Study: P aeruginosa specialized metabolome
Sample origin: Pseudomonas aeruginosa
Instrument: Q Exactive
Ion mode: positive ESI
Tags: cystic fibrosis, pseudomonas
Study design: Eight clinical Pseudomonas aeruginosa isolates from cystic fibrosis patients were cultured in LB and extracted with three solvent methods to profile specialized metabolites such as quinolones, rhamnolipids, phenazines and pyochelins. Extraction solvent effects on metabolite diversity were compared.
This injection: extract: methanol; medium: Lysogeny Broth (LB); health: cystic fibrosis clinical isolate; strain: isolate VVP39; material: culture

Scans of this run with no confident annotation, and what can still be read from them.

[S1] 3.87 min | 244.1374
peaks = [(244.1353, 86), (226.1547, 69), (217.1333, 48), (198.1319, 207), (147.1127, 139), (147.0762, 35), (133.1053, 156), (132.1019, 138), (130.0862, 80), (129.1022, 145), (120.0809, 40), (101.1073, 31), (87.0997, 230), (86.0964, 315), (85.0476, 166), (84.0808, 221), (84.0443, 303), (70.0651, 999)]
Ion C11H19N2O4+, likely [M+H]+ of C11H18N2O4; structure open. The selected precursor is its M+1 isotope peak.

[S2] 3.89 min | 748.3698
peaks = [(748.3686, 966, "C35H54N7O9S+ (precursor)"), (261.0902, 82), (245.1282, 36), (244.1654, 314, "C11H22N3O3+"), (233.0952, 99), (226.1550, 65, "C11H20N3O2+"), (217.1334, 157, "C13H17N2O+"), (185.0920, 136, "C8H13N2O3+"), (167.0814, 111, "C8H11N2O2+"), (147.1129, 133, "C6H15N2O2+"), (130.0863, 82, "C6H12NO2+"), (129.1022, 134, "C6H13N2O+"), (120.0807, 50, "C8H10N+"), (116.0707, 22), (104.0527, 40, "C4H10NS+"), (102.0551, 25), (101.1074, 32), (84.0807, 169, "C5H10N+"), (84.0445, 31), (70.0652, 999, "C4H8N+"), (56.0498, 47, "C3H6N+")]
[M+H]+ of C35H53N7O9S; probably CSCCC(NC(=O)C(N)CCC(=O)O)C(=O)N1CCCC1C(=O)NC(Cc1ccccc1)C(=O)N1CCCC1C(=O)NC(CCCCN)C(=O)O or a near isomer. Likely class: Polypeptides.
Candidates for C35H53N7O9S [M+H]+, with the chance of each: CSCCC(NC(=O)C(N)CCC(=O)O)C(=O)N1CCCC1C(=O)NC(Cc1ccccc1)C(=O)N1CCCC1C(=O)NC(CCCCN)C(=O)O (78%) | something else (22%)

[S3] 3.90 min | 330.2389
peaks = [(330.2372, 65, "C16H32N3O4+ (precursor)"), (217.1546, 60, "C10H21N2O3+"), (213.1596, 552, "C11H21N2O2+"), (185.1647, 387, "C10H21N2O+"), (127.0865, 20), (118.0861, 32), (86.0964, 999, "C5H12N+"), (84.0806, 34), (72.0808, 552, "C4H10N+"), (70.0652, 167, "C4H8N+"), (69.0700, 48, "C5H9+"), (55.0545, 31)]
Ion C16H32N3O4+, likely [M+H]+ of C16H31N3O4; structure open.
Candidates for C16H31N3O4 [M+H]+, with the chance of each: Leu-Val-Val, CC(C)CC(N)C(=O)NC(C(=O)NC(C(=O)O)C(C)C)C(C)C (11%) | Ile-Val-Val, CCC(C)C(N)C(=O)NC(C(=O)NC(C(=O)O)C(C)C)C(C)C (5%) | Val-Ile-Val, CCC(C)C(NC(=O)C(N)C(C)C)C(=O)NC(C(=O)O)C(C)C (5%) | Val-Leu-Val, CC(C)CC(NC(=O)C(N)C(C)C)C(=O)NC(C(=O)O)C(C)C (3%) | something else (76%)

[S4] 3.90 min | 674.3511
peaks = [(674.3500, 629, "C32H48N7O9+ (precursor)"), (527.2828, 25), (245.1283, 26), (226.1184, 76, "C10H16N3O3+"), (217.1339, 76, "C13H17N2O+"), (198.1226, 22), (183.1492, 23), (126.0549, 42, "C6H8NO2+"), (120.0807, 264, "C8H10N+"), (118.0861, 22), (115.0865, 72, "C5H11N2O+"), (101.0708, 45, "C4H9N2O+"), (98.0600, 51, "C5H8NO+"), (86.0964, 50, "C5H12N+"), (84.0444, 51, "C4H6NO+"), (72.0807, 34), (70.0651, 999, "C4H8N+")]
[M+H]+ of C32H47N7O9; a weak lead is CC(C)C(NC(=O)C(CO)NC(=O)C(CCC(N)=O)NC(=O)C1CCCN1C(=O)C1CCCN1C(=O)C(N)Cc1ccccc1)C(=O)O or something close to it. Likely class: Polypeptides.
Candidates for C32H47N7O9 [M+H]+, with the chance of each: CC(C)C(NC(=O)C(CO)NC(=O)C(CCC(N)=O)NC(=O)C1CCCN1C(=O)C1CCCN1C(=O)C(N)Cc1ccccc1)C(=O)O (70%) | something else (30%)

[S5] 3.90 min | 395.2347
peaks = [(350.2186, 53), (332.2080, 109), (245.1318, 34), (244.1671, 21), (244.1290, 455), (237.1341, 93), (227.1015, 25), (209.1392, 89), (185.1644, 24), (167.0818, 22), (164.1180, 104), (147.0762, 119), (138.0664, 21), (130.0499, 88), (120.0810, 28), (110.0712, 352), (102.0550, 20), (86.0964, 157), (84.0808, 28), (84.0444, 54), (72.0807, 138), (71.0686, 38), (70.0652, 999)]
Small ions: 164.1180 C9H14N3+, 147.0762 C5H11N2O3+, 130.0499 C5H8NO3+, 110.0712 C5H8N3+, 86.0964 C5H12N+, 84.0444 C4H6NO+, 72.0807 C4H10N+, 70.0652 C4H8N+. Often a marker: 110.0712 (histidine immonium), 86.0964 (leucine or isoleucine immonium), 70.0652 (proline immonium); isomers are possible.

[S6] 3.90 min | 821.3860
peaks = [(821.3849, 999, "C37H57N8O11S+ (precursor)"), (527.2812, 93), (430.2279, 46), (428.2125, 60), (328.1658, 58), (323.1712, 57, "C15H23N4O4+"), (315.1666, 30), (313.1504, 42, "C13H21N4O5+"), (267.1158, 46), (226.1184, 186, "C10H16N3O3+"), (212.1394, 31), (203.1179, 75, "C12H15N2O+"), (198.1237, 49, "C9H16N3O2+"), (195.1125, 43), (166.0862, 63), (158.0965, 43, "C11H12N+"), (126.0550, 99, "C6H8NO2+"), (120.0809, 46, "C8H10N+"), (118.0861, 45, "C5H12NO2+"), (115.0866, 176, "C5H11N2O+"), (101.0709, 114, "C4H9N2O+"), (98.0600, 102, "C5H8NO+"), (91.0542, 38, "C7H7+"), (86.0965, 31), (84.0443, 106, "C4H6NO+"), (72.0808, 110, "C4H10N+"), (70.0652, 922, "C4H8N+"), (56.0497, 59, "C3H6N+")]
Tentative composition C37H57N8O11S+.

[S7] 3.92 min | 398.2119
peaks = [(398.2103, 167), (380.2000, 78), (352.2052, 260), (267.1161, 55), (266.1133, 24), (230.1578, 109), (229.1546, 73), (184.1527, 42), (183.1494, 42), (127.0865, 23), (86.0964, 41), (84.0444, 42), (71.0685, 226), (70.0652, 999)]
Tentative composition C18H29N4O6+. The selected precursor is its M+1 isotope peak.

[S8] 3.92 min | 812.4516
peaks = [(812.4518, 987, "C36H62N9O12+ (precursor)"), (596.3422, 40), (528.3033, 118), (318.1664, 56), (312.1918, 101, "C15H26N3O4+"), (294.1823, 38), (285.1556, 66, "C12H21N4O4+"), (268.1657, 27), (268.1290, 30), (226.1187, 67, "C10H16N3O3+"), (217.1181, 285, "C9H17N2O4+"), (215.1391, 66, "C10H19N2O3+"), (211.1438, 263, "C11H19N2O2+"), (199.1073, 54, "C9H15N2O3+"), (186.0872, 132, "C7H12N3O3+"), (183.1492, 336, "C10H19N2O+"), (171.1128, 43, "C8H15N2O2+"), (158.0923, 176, "C6H12N3O2+"), (141.0655, 104, "C6H9N2O2+"), (113.0710, 41, "C5H9N2O+"), (99.0552, 70, "C4H7N2O+"), (87.0554, 40, "C3H7N2O+"), (86.0964, 151, "C5H12N+"), (84.0808, 46, "C5H10N+"), (74.0600, 35), (72.0808, 278, "C4H10N+"), (70.0652, 999, "C4H8N+"), (55.0545, 33)]
Tentative composition C36H62N9O12+.

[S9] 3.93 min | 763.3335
peaks = [(763.3315, 762, "C35H51N6O11S+ (precursor)"), (428.1807, 31), (345.1101, 45), (309.1073, 28), (276.0535, 66, "C10H14NO6S+"), (244.1651, 116, "C11H22N3O3+"), (226.1551, 35), (217.1335, 36), (212.0553, 143, "C9H10NO5+"), (194.0448, 27), (184.0604, 73, "C8H10NO4+"), (166.0498, 33), (147.1127, 71, "C6H15N2O2+"), (138.0549, 26), (130.0863, 38), (129.1022, 78, "C6H13N2O+"), (101.0231, 30), (84.0807, 105, "C5H10N+"), (70.0652, 999, "C4H8N+"), (56.0497, 63, "C3H6N+")]
Ion C35H51N6O11S+, likely [M+H]+ of C35H50N6O11S; structure open.

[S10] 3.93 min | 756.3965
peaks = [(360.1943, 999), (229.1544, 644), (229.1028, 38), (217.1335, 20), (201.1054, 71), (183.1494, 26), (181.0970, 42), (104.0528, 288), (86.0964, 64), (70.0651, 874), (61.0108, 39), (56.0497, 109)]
Tentative composition C33H55N8O12+. The selected precursor is its M+1 isotope peak.

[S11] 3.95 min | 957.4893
peaks = [(957.4883, 833, "C41H69N10O16+ (precursor)"), (744.3775, 27), (468.2827, 42), (397.2073, 168), (383.1943, 23), (369.2131, 128), (351.2041, 24), (300.1547, 47, "C13H22N3O5+"), (284.1238, 647, "C12H18N3O5+"), (256.1289, 107, "C11H18N3O4+"), (243.1336, 43, "C11H19N2O4+"), (229.1187, 26), (215.1396, 34), (214.1183, 23), (197.1288, 65, "C10H17N2O2+"), (187.0713, 61, "C7H11N2O4+"), (186.1239, 89, "C8H16N3O2+"), (185.1656, 34), (169.0972, 37), (159.0768, 24), (155.0814, 712, "C7H11N2O2+"), (141.1023, 51, "C7H13N2O+"), (127.0864, 247, "C6H11N2O+"), (102.0549, 123, "C4H8NO2+"), (86.0964, 217, "C5H12N+"), (84.0443, 63, "C4H6NO+"), (72.0808, 230, "C4H10N+"), (70.0651, 999, "C4H8N+")]
Tentative composition C41H69N10O16+.

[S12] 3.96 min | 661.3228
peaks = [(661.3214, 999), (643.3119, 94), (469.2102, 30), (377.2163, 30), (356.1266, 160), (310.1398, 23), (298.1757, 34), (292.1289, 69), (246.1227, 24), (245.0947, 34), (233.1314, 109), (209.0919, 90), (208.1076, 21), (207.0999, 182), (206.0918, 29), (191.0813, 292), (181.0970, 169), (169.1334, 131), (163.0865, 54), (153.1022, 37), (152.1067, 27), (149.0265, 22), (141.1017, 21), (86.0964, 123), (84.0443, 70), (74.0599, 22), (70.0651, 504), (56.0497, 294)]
Precursor loses H2O to 643.3119. Small ions: 169.1334 C9H17N2O+, 153.1022 C8H13N2O+, 152.1067 C9H14NO+, 86.0964 C5H12N+, 84.0443 C4H6NO+, 70.0651 C4H8N+, 56.0497 C3H6N+. Often a marker: 86.0964 (leucine or isoleucine immonium), 70.0651 (proline immonium); isomers are possible. Ranked ion formulas (unconfirmed): C36H45N4O8+ (score 0.10, explains 95%).

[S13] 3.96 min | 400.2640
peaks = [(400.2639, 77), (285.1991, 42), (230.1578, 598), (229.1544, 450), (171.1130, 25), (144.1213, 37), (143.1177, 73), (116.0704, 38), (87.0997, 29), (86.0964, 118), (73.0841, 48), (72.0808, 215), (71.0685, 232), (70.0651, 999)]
Ion C19H35N4O5+, likely [M+H]+ of C19H34N4O5; structure open. The selected precursor is its M+1 isotope peak.

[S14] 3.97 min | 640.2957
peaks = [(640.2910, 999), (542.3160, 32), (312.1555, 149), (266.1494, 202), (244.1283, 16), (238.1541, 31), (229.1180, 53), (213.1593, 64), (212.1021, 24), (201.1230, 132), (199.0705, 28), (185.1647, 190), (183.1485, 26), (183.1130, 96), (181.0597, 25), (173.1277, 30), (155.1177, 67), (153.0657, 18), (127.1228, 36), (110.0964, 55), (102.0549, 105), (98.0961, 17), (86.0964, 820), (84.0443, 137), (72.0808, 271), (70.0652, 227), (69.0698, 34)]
Small ions: 155.1177 C8H15N2O+, 110.0964 C7H12N+, 102.0549 C4H8NO2+, 86.0964 C5H12N+, 84.0443 C4H6NO+, 72.0808 C4H10N+, 70.0652 C4H8N+. Often a marker: 86.0964 (leucine or isoleucine immonium), 84.0443 (glutamate or glutamine fragment), 70.0652 (proline immonium); isomers are possible.

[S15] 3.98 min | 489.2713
peaks = [(489.2703, 830, "C25H37N4O6+ (precursor)"), (374.2076, 26), (279.1338, 53, "C14H19N2O4+"), (261.1234, 58, "C14H17N2O3+"), (233.1282, 184, "C13H17N2O2+"), (211.1440, 116, "C11H19N2O2+"), (183.1492, 153, "C10H19N2O+"), (136.0757, 309, "C8H10NO+"), (126.0551, 33), (116.0706, 161, "C5H10NO2+"), (98.0600, 51, "C5H8NO+"), (86.0964, 165, "C5H12N+"), (70.0652, 999, "C4H8N+")]
[M+H]+ of C25H36N4O6; a weak lead is CC(C)CC(N)C(=O)N1CCCC1C(=O)NC(Cc1ccc(O)cc1)C(=O)N1CCCC1C(=O)O or something close to it. Likely class: Polypeptides.
Candidates for C25H36N4O6 [M+H]+, with the chance of each: CC(C)CC(N)C(=O)N1CCCC1C(=O)NC(Cc1ccc(O)cc1)C(=O)N1CCCC1C(=O)O (67%) | CCC(C)C(N)C(=O)N1CCCC1C(=O)NC(Cc1ccc(O)cc1)C(=O)N1CCCC1C(=O)O (in silico) (4%) | something else (29%)

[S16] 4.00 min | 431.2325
peaks = [(431.2316, 123, "C19H35N4O5S+ (precursor)"), (247.1108, 727, "C10H19N2O3S+"), (157.1335, 56, "C8H17N2O+"), (86.0964, 218, "C5H12N+"), (72.0808, 21), (70.0652, 999, "C4H8N+")]
[M+H]+ of C19H34N4O5S; a weak lead is CSCCC(NC(=O)C1CCCN1C(=O)C(CC(C)C)NC(=O)C(C)N)C(=O)O or something close to it. Likely class: Polypeptides.
Candidates for C19H34N4O5S [M+H]+, with the chance of each: CCC(C)C(NC(=O)C(C)N)C(=O)N1CCCC1C(=O)NC(CCSC)C(=O)O (26%) | CSCCC(NC(=O)C1CCCN1C(=O)C(CC(C)C)NC(=O)C(C)N)C(=O)O (16%) | something else (58%)

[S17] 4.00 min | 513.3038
peaks = [(513.3032, 203, "C23H41N6O7+ (precursor)"), (285.1555, 318, "C12H21N4O4+"), (268.1292, 42, "C12H18N3O4+"), (257.1606, 39), (229.1545, 999, "C11H21N2O3+"), (226.1184, 112, "C10H16N3O3+"), (186.0873, 162, "C7H12N3O3+"), (183.1492, 25), (180.1132, 44, "C9H14N3O+"), (158.0924, 259, "C6H12N3O2+"), (141.0658, 123, "C6H9N2O2+"), (115.0503, 27), (113.0709, 66, "C5H9N2O+"), (99.0552, 115, "C4H7N2O+"), (98.0237, 25), (87.0552, 50, "C3H7N2O+"), (86.0964, 26), (72.0808, 368, "C4H10N+"), (70.0652, 961, "C4H8N+"), (55.0545, 22)]
Tentative composition C23H41N6O7+.

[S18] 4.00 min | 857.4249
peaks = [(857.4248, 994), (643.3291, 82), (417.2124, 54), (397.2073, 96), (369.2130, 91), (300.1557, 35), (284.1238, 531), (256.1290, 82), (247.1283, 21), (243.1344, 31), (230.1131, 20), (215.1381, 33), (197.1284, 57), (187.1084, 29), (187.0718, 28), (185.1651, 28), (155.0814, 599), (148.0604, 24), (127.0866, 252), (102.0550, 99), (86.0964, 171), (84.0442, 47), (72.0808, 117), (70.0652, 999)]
Small ions: 155.0814 C7H11N2O2+, 127.0866 C6H11N2O+, 102.0550 C4H8NO2+, 86.0964 C5H12N+, 72.0808 C4H10N+, 70.0652 C4H8N+. Often a marker: 86.0964 (leucine or isoleucine immonium), 70.0652 (proline immonium); isomers are possible.

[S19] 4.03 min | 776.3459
peaks = [(776.3452, 470, "C35H50N7O13+ (precursor)"), (758.3314, 21), (574.2499, 733), (546.2557, 42), (417.2125, 28), (411.1862, 58), (366.1651, 49, "C17H24N3O6+"), (340.1496, 217, "C15H22N3O6+"), (294.1445, 21), (225.1230, 182, "C11H17N2O3+"), (203.1025, 602, "C8H15N2O4+"), (197.1284, 340, "C10H17N2O2+"), (159.0764, 110, "C6H11N2O3+"), (141.0658, 38), (136.0757, 389, "C8H10NO+"), (129.0662, 25), (119.0491, 42, "C8H7O+"), (91.0542, 53, "C7H7+"), (88.0393, 157, "C3H6NO2+"), (86.0964, 224, "C5H12N+"), (84.0443, 70, "C4H6NO+"), (70.0651, 999, "C4H8N+"), (70.0288, 84, "C3H4NO+")]
Ion C35H50N7O13+, likely [M+H]+ of C35H49N7O13; structure open. Likely class: Polypeptides.
Candidates for C35H49N7O13 [M+H]+, with the chance of each: CC(C)CC(NC(=O)C1CCC(=O)N1)C(=O)NC(CC(=O)O)C(=O)NC(C)C(=O)NC(Cc1ccc(O)cc1)C(=O)N1CCCC1C(=O)NC(CO)C(=O)O (in silico) (13%) | CCC(C)C(NC(=O)C1CCC(=O)N1)C(=O)NC(CC(=O)O)C(=O)NC(C)C(=O)NC(Cc1ccc(O)cc1)C(=O)N1CCCC1C(=O)NC(CO)C(=O)O (in silico) (5%) | something else (82%)
